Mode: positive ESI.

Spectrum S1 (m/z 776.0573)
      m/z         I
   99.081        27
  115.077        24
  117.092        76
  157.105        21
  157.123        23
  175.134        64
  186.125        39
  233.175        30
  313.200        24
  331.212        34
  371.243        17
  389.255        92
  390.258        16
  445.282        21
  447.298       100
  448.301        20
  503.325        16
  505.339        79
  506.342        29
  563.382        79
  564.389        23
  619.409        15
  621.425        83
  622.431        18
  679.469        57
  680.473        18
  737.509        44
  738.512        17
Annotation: Fragments with one fitting formula: 115.077 C6H11O2+. Retention time: 574 s.

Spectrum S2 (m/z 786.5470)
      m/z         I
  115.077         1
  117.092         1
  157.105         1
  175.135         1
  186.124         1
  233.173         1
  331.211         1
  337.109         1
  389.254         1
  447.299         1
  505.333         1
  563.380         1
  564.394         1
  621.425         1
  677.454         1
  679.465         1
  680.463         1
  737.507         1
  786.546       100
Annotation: Tentative composition C44H78NNaO7P+. Another ion of the same compound would help confirm this. Estimated probability 0.68. Retention time: 574 s.
Peak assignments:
115.077 C6H11O2+
117.092 C6H13O2+
175.135 C9H19O3+
186.124 C11H17NNa+
233.173 C12H25O4+
786.546 C44H78NNaO7P+ precursor

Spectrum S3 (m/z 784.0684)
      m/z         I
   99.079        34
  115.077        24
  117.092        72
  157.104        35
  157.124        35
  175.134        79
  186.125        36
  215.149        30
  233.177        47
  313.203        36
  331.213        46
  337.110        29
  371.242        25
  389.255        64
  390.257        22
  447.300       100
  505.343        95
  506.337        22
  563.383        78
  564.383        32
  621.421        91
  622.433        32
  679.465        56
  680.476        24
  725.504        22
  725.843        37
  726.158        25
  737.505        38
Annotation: Fragments with one fitting formula: 157.124 C9H17O2+, 115.077 C6H11O2+. Retention time: 575 s.

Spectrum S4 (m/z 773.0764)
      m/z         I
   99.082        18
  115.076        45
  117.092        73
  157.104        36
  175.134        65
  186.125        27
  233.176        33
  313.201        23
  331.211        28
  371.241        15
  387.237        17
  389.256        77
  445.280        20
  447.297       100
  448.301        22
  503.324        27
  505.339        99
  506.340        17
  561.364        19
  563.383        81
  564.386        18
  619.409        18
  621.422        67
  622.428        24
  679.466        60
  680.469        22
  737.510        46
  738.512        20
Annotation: Fragments with one fitting formula: 99.082 C6H11O+. Retention time: 576 s.

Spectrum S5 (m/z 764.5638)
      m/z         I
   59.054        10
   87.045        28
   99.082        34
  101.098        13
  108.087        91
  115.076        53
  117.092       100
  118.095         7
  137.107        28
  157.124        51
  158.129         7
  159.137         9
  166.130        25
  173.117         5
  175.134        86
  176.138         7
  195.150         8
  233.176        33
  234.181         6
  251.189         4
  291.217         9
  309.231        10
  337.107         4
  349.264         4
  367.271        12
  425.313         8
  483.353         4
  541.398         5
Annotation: Tentative composition C44H79NO7P+. A better scan would help confirm this. Estimated probability 0.66. Retention time: 577 s.
Peak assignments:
87.045 C4H7O2+
99.082 C6H11O+
115.076 C6H11O2+
117.092 C6H13O2+
157.124 C9H17O2+
159.137 C9H19O2+
173.117 C9H17O3+
175.134 C9H19O3+
233.176 C12H25O4+
483.353 C31H47O4+

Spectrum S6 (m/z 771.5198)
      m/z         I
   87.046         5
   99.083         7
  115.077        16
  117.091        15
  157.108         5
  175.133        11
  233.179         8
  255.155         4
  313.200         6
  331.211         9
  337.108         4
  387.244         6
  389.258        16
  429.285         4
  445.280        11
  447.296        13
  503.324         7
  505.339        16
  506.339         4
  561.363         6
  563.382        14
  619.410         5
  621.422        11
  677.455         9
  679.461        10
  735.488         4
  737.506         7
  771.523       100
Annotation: Fragments with one fitting formula: 87.046 C4H7O2+. Retention time: 581 s.

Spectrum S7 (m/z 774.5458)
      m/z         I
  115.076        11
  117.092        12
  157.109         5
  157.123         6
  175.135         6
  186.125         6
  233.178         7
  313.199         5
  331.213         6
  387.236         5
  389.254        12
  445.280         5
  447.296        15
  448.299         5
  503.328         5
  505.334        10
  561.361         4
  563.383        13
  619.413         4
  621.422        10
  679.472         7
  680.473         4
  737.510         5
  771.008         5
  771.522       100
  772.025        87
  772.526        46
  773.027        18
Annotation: Tentative composition C43H78NNaO7P+. Another ion of the same compound would help confirm this. Retention time: 583 s.

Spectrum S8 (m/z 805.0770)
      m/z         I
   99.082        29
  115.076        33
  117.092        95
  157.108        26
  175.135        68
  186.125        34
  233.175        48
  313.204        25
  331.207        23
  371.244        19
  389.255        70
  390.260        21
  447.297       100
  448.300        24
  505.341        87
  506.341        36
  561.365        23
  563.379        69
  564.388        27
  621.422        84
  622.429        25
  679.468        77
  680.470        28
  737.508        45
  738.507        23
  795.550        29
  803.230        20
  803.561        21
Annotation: Fragments with one fitting formula: 99.082 C6H11O+. Retention time: 585 s.

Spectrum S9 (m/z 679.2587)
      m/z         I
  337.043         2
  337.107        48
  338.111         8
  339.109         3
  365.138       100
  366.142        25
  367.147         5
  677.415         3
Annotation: Formula candidates: C33H43O15+, score 0.38; C31H44NaO15+, score 0.09. Retention time: 602 s.

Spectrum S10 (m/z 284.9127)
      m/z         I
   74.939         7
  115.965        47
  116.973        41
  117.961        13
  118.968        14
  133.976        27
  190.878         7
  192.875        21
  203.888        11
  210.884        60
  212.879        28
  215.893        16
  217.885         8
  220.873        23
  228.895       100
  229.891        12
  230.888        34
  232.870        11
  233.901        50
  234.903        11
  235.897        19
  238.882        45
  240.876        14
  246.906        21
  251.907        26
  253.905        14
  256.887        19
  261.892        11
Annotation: Reads as inorganic or metal-containing ion. Estimated probability 0.80. Retention time: 612 s.

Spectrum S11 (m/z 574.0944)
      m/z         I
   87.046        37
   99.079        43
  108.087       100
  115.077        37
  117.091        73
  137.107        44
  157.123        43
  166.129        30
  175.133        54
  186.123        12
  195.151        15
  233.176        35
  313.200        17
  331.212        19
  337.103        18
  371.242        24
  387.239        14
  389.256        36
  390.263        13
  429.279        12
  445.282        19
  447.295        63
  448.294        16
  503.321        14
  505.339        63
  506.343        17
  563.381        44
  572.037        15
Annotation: Fragments with one fitting formula: 87.046 C4H7O2+. Retention time: 612 s.

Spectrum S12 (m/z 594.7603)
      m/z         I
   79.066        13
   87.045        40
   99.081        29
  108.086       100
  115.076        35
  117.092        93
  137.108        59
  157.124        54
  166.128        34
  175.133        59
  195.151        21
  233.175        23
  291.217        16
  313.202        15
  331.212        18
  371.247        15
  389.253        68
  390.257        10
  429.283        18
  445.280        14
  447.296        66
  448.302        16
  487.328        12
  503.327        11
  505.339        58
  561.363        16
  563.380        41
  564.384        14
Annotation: Fragments with one fitting formula: 137.108 C8H13N2+, 87.045 C4H7O2+. Retention time: 624 s.

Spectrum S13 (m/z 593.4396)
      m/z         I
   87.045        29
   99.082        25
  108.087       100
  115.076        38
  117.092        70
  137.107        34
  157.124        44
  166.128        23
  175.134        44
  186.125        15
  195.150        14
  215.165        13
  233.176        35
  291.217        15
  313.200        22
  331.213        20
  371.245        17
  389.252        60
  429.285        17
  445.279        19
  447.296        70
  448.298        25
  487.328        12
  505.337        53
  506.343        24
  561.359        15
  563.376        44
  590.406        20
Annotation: Fragments with one fitting formula: 157.124 C9H17O2+, 87.045 C4H7O2+. Retention time: 625 s.

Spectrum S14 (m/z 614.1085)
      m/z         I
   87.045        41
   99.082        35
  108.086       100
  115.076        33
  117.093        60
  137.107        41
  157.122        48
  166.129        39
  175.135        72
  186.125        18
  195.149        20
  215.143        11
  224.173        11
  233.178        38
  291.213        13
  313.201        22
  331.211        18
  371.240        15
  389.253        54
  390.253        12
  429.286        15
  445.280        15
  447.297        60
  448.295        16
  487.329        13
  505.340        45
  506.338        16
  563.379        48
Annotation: Fragments with one fitting formula: 117.093 C6H13O2+, 87.045 C4H7O2+. Retention time: 639 s.

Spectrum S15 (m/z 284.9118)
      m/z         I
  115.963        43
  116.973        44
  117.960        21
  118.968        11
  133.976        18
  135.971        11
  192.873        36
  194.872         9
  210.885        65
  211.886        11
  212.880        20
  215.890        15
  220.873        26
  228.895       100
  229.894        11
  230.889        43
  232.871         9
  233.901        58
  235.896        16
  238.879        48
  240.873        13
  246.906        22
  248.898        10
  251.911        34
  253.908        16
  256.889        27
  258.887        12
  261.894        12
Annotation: Reads as inorganic or metal-containing ion. Estimated probability 0.80. Retention time: 641 s.

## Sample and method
Organism: Homo sapiens
Instrument: maXis
Preparation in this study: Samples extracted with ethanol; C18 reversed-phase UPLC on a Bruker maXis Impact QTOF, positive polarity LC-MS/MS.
Method: C18 RP-UPLC maXis Impact positive mode
Material: skin swab
Clinical group: healthy late preterm infant
